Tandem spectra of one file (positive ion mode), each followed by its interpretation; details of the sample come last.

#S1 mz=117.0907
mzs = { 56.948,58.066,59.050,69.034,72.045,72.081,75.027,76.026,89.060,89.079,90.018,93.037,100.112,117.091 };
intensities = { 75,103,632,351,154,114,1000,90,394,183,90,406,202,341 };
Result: The ion is C6H13O2+. A better scan would help confirm this. Much of the strong signal is not assigned to this ion. Eluted at 598 s.

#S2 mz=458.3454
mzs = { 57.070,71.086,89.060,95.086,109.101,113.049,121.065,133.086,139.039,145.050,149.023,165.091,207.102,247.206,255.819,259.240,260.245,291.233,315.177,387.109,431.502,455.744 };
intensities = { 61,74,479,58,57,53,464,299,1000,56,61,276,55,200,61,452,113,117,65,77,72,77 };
assignment = ["C4H9+","C5H11+","","C7H11+","C8H13+","","C8H9O+","","C7H7O3+","","C8H5O3+","C10H13O2+","C12H15O3+","C17H27O+","","","","","","","",""]
Result: Likely formula C25H44O6 ([M+NH4]+, ion C25H48NO6+). Eluted at 598 s.
Possible structures for C25H44O6 [M+NH4]+ (probability): CCCCCCCCCc1ccc(OCCOCCOCCOCCOCCO)cc1 (45%) | CCCCCCC(C)(C)c1ccc(OCCOCCOCCOCCOCCO)cc1 (14%) | none of these (41%)

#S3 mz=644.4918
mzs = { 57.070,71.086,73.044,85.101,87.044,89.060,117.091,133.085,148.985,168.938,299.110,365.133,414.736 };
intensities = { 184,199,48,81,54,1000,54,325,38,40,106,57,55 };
assignment = ["C4H9+","C5H11+","","C6H13+","C4H7O2+","C4H9O2+","C6H13O2+","C6H13O3+","","","","",""]
Result: Tentatively CCCCCCCCCCCCOCCOCCOCCOCCOCCOCCOCCOCCOCCOCCO or a related isomer (C32H66O11, [M+NH4]+). Class: Organooxygen compounds. Eluted at 599 s.
Possible structures for C32H66O11 [M+NH4]+ (probability): CCCCCCCCCCCCOCCOCCOCCOCCOCCOCCOCCOCCOCCOCCO (51%) | none of these (49%)

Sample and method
Listed for the study as a whole: Bacteria, Fungi
Acquired on: Q Exactive Plus
Study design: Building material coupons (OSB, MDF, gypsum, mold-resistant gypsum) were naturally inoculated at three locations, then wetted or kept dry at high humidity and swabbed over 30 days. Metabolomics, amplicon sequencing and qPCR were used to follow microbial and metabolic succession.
Material: building material coupon swab
Setting: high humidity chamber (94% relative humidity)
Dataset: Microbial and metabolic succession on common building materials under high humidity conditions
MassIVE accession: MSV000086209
